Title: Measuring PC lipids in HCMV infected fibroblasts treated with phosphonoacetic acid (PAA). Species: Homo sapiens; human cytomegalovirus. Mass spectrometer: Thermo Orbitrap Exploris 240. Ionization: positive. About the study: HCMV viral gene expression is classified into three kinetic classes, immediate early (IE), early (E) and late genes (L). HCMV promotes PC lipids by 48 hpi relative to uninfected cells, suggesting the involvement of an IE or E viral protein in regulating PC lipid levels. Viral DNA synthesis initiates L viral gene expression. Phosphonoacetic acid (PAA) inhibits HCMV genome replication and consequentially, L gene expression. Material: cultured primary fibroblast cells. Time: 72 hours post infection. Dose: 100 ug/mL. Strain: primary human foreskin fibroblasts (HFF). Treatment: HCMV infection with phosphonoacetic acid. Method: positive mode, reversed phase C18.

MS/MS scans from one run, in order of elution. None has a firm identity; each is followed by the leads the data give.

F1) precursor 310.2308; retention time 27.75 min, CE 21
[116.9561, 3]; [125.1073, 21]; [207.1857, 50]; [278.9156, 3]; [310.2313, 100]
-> [M+H]+ of C17H31N3S; best candidate, uncertain: N,N'-dicyclohexylthiomorpholine-4-carboximidamide, C1CCC(N=C(NC2CCCCC2)N2CCSCC2)CC1. A better scan would help confirm this.
Chance of each structure for C17H31N3S [M+H]+: N,N'-dicyclohexylthiomorpholine-4-carboximidamide, C1CCC(N=C(NC2CCCCC2)N2CCSCC2)CC1 (0.52); other (0.48)

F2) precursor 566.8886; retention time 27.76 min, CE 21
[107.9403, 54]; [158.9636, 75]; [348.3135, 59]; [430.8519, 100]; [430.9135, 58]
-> Likely inorganic or metal-containing ion.

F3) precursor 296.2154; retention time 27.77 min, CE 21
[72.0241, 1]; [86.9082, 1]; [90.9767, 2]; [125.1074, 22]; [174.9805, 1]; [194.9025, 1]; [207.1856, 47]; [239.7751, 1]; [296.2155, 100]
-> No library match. Formula candidates: C16H30N3S+, score 0.70.

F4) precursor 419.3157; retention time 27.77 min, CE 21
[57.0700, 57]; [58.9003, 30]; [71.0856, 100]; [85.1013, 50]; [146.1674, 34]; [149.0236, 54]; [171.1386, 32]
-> Peaks explained: 171.1386 C10H19O2+, 149.0236 C8H5O3+, 85.1013 C6H13+, 71.0856 C5H11+, 57.0700 C4H9+. Ion C26H43O4+, likely [M+H]+ of C26H42O4; structure open. Likely class: Benzene and substituted derivatives.
Chance of each structure for C26H42O4 [M+H]+: Diisononyl phthalate, CC(C)CCCCCCOC(=O)c1ccccc1C(=O)OCCCCCCC(C)C (0.30); Bis(3,5,5-trimethylhexyl) phthalate, CC(CCOC(=O)c1ccccc1C(=O)OCCC(C)CC(C)(C)C)CC(C)(C)C (0.08); Maxacalcitol, C=C1C(=CC=C2CCCC3(C)C2CCC3C(C)OCCC(C)(C)O)CC(O)CC1O (0.06); bis(2,4-dimethylheptyl) benzene-1,2-dicarboxylate, CCCC(C)CC(C)COC(=O)c1ccccc1C(=O)OCC(C)CC(C)CCC (0.04); CC(C)CCCCCCCOC(=O)c1ccccc1C(=O)OCCCCCC(C)C (0.03); other (0.49)

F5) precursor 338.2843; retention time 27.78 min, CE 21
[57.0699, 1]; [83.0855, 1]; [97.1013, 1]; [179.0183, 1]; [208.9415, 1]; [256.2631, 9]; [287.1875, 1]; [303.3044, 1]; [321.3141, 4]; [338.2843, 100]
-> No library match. No confident formula. The spectrum may be mixed.

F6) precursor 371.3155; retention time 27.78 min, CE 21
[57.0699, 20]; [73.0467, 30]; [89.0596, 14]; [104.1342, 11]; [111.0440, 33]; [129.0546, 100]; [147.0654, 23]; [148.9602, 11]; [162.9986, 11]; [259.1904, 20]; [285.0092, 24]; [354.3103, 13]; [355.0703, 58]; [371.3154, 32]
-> Fragments: 259.1904 C14H27O4+, 147.0654 C6H11O4+, 129.0546 C6H9O3+, 111.0440 C6H7O2+, 57.0699 C4H9+. Likely Di(2-ethylhexyl) adipate, CCCCC(CC)COC(=O)CCCCC(=O)OCC(CC)CCCC (C22H42O4, [M+H]+).
Chance of each structure for C22H42O4 [M+H]+: Di(2-ethylhexyl) adipate, CCCCC(CC)COC(=O)CCCCC(=O)OCC(CC)CCCC (0.87); Dioctyl adipate, CCCCCCCCOC(=O)CCCCC(=O)OCCCCCCCC (0.03); other (0.10)

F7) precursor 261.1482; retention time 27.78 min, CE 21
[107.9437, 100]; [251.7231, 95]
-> Best ion formula, uncertain: C16H21O3+. A better scan would help confirm this.

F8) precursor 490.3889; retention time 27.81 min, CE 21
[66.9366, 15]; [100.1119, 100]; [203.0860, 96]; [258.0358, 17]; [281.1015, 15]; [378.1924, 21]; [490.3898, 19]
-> Ion C30H52NO4+, likely [M+H]+ of C30H51NO4; structure open.
Chance of each structure for C30H51NO4 [M+H]+: CCCCCCNC(=O)CCC(C)C1CCC2C3C(O)CC4CC(O)CCC4(C)C3CC(=O)C12C (in silico) (0.13); CC(CCC(=O)NC1CCCCC1)C1CCC2C3C(O)CC4CC(O)CCC4(C)C3CC(O)C12C (0.12); other (0.75)
